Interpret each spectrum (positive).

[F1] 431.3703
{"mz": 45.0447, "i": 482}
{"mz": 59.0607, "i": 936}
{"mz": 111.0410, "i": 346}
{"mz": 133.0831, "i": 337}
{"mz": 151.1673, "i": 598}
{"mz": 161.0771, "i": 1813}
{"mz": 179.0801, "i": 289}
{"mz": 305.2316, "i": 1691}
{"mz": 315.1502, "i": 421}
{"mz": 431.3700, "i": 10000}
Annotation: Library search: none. Formula: undetermined. By mass alone: 59.0607 C2H7N2+. Observed at 1950 s.

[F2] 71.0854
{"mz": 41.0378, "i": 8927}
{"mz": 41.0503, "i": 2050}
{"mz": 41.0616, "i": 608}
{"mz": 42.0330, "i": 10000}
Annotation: Ion formula C5H11+; adduct and structure open. Observed at 1964 s.

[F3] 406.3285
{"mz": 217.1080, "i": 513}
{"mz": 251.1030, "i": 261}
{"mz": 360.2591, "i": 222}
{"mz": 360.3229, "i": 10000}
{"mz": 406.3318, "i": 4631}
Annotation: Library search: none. Ranked ion formulas (unconfirmed): C20H44N3O5+, score 0.25. Precursor loses CH2O2 to 360.3229. Observed at 1985 s.

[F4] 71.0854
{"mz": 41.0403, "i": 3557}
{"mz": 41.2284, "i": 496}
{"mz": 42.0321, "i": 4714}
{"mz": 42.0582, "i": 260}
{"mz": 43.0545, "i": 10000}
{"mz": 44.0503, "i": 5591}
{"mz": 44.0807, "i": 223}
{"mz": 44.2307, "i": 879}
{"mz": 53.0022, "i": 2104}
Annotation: Ion formula C5H11+; adduct and structure open. Much of the strong signal is not assigned to this ion. Observed at 1997 s.

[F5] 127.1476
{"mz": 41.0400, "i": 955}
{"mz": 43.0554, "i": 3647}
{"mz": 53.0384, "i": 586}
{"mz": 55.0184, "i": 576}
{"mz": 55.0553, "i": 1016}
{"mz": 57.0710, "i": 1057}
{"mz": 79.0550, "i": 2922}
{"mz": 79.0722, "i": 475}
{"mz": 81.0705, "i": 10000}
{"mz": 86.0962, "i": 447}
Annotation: Best ion formula, uncertain: C9H19+. This spectrum alone may not be enough to confirm it. Much of the strong signal is not assigned to this ion. Observed at 2000 s.

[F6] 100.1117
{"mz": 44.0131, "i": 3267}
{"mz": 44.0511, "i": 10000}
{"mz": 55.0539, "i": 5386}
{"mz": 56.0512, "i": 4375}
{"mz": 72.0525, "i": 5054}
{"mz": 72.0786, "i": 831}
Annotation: Best ion formula, uncertain: C6H14N+. A better scan would help confirm this. Much of the strong signal is not assigned to this ion. Observed at 2000 s.

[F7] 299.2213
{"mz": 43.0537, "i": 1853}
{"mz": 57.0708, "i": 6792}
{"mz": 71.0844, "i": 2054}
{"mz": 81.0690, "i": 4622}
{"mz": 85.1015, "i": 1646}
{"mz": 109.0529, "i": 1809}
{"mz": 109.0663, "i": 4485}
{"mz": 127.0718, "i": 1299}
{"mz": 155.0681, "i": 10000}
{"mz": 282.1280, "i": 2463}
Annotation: Best ion formula, uncertain: C17H31O4+. Another ion of the same compound would help confirm this. Much of the strong signal is not assigned to this ion. Observed at 2011 s.

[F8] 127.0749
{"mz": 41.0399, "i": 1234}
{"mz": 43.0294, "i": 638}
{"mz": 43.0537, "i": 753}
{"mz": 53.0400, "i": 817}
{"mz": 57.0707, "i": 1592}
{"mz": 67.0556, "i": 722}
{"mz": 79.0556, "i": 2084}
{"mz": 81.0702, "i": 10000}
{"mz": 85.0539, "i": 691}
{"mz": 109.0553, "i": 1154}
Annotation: Best ion formula, uncertain: C7H11O2+. This spectrum alone may not be enough to confirm it. Confidence 0.77. Observed at 2015 s.
Annotated peaks: 43.0537 C3H7+ (C4H4O2 lost); 57.0707 C4H9+ (C3H2O2 lost); 81.0702 C6H9+ (CH2O2 lost)

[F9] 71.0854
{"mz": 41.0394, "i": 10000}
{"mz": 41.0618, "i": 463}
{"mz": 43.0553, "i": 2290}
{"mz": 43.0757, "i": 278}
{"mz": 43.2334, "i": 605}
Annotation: Ion formula C5H11+; adduct and structure open. Confidence 0.99. Observed at 2033 s.
Annotated peaks: 41.0394 C3H5+ (C2H6 lost); 43.0553 C3H7+ (C2H4 lost)

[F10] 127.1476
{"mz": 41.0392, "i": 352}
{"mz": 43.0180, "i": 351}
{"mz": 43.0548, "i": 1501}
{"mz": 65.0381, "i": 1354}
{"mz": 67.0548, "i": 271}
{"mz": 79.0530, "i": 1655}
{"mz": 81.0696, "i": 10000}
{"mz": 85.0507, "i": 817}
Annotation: Ion formula C9H19+; adduct and structure open. Much of the strong signal is not assigned to this ion. Observed at 2034 s.

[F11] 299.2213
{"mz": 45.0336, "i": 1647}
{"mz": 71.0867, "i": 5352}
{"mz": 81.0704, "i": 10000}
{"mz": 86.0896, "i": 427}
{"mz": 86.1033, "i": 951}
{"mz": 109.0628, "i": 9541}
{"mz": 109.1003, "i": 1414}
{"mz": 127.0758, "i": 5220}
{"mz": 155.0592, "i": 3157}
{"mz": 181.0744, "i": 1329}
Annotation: Likely formula C17H30O4 ([M+H]+, ion C17H31O4+). Confidence 0.71. Observed at 2034 s.
Annotated peaks: 45.0336 C2H5O+; 71.0867 C5H11+; 81.0704 C6H9+; 109.1003 C8H13+; 127.0758 C7H11O2+
Chance of each structure for C17H30O4 [M+H]+: Mono-isononyl-cyclohexane-1,2-dicarboxylate, CCCCC(C)CCCOC(=O)C1CCCCC1C(=O)O: 0.08; 2-(7-methyloctoxycarbonyl)cyclohexane-1-carboxylic acid, CC(C)CCCCCCOC(=O)C1CCCCC1C(=O)O (in silico): 0.06; none of these: 0.86

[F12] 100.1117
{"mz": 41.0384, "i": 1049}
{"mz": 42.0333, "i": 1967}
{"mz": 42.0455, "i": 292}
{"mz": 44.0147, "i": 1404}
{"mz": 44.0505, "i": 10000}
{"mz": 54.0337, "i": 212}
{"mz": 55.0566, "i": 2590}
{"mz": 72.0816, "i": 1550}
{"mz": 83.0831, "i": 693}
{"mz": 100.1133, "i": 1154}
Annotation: Likely formula C6H13N ([M+H]+, ion C6H14N+). Confidence 0.87. Observed at 2044 s.
Annotated peaks: 41.0384 C3H5+ (C3H9N lost); 42.0333 C2H4N+ (C4H10 lost); 44.0505 C2H6N+ (C4H8 lost); 72.0816 C4H10N+ (C2H4 lost); 100.1133 C6H14N+ (precursor)

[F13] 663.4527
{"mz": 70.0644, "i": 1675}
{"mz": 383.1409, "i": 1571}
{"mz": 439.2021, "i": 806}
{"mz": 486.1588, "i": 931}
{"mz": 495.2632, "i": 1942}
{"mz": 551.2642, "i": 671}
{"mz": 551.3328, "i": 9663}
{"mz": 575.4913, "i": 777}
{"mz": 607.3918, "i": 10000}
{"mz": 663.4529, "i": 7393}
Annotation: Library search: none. Formula: undetermined. Precursor loses C4H8 to 607.3918. By mass alone: 70.0644 C4H8N+. Possible markers: 70.0644 (proline immonium). Observed at 2045 s.

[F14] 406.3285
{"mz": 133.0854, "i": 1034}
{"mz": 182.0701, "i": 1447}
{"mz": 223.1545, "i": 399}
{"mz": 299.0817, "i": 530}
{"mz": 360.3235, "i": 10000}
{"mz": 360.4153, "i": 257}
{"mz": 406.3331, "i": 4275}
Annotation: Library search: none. Ranked ion formulas (unconfirmed): C20H44N3O5+, score 0.25. Precursor loses CH2O2 to 360.3235. Observed at 2053 s.

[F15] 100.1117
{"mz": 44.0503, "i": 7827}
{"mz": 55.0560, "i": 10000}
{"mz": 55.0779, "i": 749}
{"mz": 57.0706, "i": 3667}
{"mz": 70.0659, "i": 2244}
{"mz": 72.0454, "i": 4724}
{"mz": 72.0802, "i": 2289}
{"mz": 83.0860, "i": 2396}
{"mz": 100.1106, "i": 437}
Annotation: Likely formula C6H13N ([M+H]+, ion C6H14N+). Confidence 0.84. Observed at 2081 s.
Annotated peaks: 44.0503 C2H6N+ (C4H8 lost); 57.0706 C4H9+ (C2H5N lost); 70.0659 C4H8N+ (C2H6 lost); 72.0802 C4H10N+ (C2H4 lost); 83.0860 C6H11+ (NH3 lost)

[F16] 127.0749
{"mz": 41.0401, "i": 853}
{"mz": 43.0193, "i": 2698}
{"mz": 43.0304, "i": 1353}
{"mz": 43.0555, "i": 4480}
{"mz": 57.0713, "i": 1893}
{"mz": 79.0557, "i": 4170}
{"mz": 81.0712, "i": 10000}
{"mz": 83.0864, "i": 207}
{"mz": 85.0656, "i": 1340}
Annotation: Best ion formula, uncertain: C7H11O2+. This spectrum alone may not be enough to confirm it. Observed at 2089 s.

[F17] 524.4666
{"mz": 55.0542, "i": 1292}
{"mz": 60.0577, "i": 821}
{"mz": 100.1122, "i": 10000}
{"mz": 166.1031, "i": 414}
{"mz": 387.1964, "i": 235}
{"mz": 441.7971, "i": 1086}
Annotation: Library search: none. Ranked ion formulas (unconfirmed): C32H62NO4+, score 0.51. Under C32H62NO4+: assigned ions: 100.1122 C6H14N+, 55.0542 C4H7+. Observed at 2094 s.

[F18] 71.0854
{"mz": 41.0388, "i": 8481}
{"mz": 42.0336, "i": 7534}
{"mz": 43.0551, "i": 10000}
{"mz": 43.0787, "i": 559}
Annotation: Ion formula C5H11+; adduct and structure open. Confidence 0.99. Observed at 2100 s.
Annotated peaks: 41.0388 C3H5+ (C2H6 lost); 43.0551 C3H7+ (C2H4 lost)

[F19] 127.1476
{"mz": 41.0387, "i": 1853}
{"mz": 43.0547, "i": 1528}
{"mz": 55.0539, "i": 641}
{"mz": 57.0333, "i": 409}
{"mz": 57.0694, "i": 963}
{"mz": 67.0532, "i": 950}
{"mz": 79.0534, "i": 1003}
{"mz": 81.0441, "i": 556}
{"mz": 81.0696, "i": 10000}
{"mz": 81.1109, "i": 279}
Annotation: Ion formula C9H19+; adduct and structure open. Much of the strong signal is not assigned to this ion. Observed at 2102 s.

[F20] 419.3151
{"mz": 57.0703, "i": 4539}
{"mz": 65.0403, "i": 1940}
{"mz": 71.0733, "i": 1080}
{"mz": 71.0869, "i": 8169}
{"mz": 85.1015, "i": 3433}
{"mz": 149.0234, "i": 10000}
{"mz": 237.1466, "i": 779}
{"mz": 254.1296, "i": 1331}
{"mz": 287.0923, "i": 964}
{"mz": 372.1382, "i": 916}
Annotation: Best ion formula, uncertain: C26H43O4+. This spectrum alone may not be enough to confirm it. Confidence 0.73. Observed at 2116 s.
Annotated peaks: 57.0703 C4H9+; 85.1015 C6H13+; 149.0234 C8H5O3+

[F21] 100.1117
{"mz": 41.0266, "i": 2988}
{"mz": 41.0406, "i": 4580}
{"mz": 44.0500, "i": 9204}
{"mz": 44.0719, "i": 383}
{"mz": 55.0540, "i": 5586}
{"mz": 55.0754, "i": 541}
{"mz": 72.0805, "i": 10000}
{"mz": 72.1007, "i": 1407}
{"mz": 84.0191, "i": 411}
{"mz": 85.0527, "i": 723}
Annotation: Likely formula C6H13N ([M+H]+, ion C6H14N+). Confidence 0.86. Observed at 2118 s.
Annotated peaks: 44.0500 C2H6N+ (C4H8 lost); 55.0540 C4H7+ (C2H7N lost); 72.0805 C4H10N+ (C2H4 lost)

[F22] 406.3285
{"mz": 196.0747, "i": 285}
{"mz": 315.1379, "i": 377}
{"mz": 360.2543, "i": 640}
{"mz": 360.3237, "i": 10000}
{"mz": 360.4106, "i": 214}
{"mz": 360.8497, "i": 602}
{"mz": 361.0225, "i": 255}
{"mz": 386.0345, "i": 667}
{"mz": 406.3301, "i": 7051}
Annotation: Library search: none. Ranked ion formulas (unconfirmed): C20H44N3O5+, score 0.15. Precursor loses CH2O2 to 360.3237. Observed at 2121 s.

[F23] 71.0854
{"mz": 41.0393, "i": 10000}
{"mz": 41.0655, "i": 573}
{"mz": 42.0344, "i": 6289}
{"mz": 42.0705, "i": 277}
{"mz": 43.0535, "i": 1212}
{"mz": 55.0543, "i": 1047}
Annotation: Ion formula C5H11+; adduct and structure open. Confidence 0.99. Observed at 2133 s.
Annotated peaks: 41.0393 C3H5+ (C2H6 lost); 43.0535 C3H7+ (C2H4 lost); 55.0543 C4H7+ (CH4 lost)

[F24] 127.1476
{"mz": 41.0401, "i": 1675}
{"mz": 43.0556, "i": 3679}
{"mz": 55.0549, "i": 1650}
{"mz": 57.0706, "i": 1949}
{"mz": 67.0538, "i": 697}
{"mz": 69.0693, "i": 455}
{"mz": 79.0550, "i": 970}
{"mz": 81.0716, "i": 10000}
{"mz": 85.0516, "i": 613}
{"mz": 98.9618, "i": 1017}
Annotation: Ion formula C9H19+; adduct and structure open. Much of the strong signal is not assigned to this ion. Observed at 2136 s.

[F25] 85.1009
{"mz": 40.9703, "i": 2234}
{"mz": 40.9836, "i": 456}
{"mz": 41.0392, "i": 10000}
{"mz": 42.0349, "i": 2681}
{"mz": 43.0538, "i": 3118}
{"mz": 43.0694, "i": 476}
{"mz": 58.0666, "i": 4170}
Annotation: Ion formula C6H13+; adduct and structure open. A better scan would help confirm this. Confidence 0.98. Observed at 2143 s.
Annotated peaks: 41.0392 C3H5+ (C3H8 lost); 43.0538 C3H7+ (C3H6 lost)

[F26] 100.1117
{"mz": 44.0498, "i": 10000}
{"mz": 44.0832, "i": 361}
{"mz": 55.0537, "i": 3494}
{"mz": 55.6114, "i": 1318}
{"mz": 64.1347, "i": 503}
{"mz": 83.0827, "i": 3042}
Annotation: Likely formula C6H13N ([M+H]+, ion C6H14N+). Confidence 0.97. Observed at 2163 s.
Annotated peaks: 44.0498 C2H6N+ (C4H8 lost); 55.0537 C4H7+ (C2H7N lost)
Chance of each structure for C6H13N [M+H]+: CC1CCCCN1: 0.06; Hexamethyleneimine, C1CCCNCC1: 0.04; 4-Methylpiperidine, CC1CCNCC1: 0.03; none of these: 0.87

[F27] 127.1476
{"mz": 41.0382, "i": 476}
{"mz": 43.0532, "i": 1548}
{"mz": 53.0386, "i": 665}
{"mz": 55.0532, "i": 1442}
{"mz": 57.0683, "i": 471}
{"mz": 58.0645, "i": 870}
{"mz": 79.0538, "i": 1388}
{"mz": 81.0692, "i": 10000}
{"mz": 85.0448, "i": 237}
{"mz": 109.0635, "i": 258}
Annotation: Ion formula C9H19+; adduct and structure open. Much of the strong signal is not assigned to this ion. Observed at 2172 s.

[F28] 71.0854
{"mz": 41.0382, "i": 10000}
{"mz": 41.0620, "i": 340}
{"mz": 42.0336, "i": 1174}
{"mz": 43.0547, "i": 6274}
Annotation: Ion formula C5H11+; adduct and structure open. Confidence 0.99. Observed at 2176 s.
Annotated peaks: 41.0382 C3H5+ (C2H6 lost); 43.0547 C3H7+ (C2H4 lost)

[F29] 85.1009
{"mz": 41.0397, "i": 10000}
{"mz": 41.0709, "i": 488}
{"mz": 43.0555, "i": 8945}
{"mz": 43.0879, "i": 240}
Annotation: Ion formula C6H13+; adduct and structure open. Confidence 0.92. Observed at 2178 s.
Annotated peaks: 41.0397 C3H5+ (C3H8 lost)

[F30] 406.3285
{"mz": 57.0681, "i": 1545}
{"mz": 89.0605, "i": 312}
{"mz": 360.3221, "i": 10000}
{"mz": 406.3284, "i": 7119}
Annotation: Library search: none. Ranked ion formulas (unconfirmed): C20H44N3O5+, score 0.19. Precursor loses CH2O2 to 360.3221. Observed at 2185 s.

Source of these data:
Species: Homo sapiens
Acquired on: 6545 Q-TOF LC/MS
Sample: blank or medium control
Project: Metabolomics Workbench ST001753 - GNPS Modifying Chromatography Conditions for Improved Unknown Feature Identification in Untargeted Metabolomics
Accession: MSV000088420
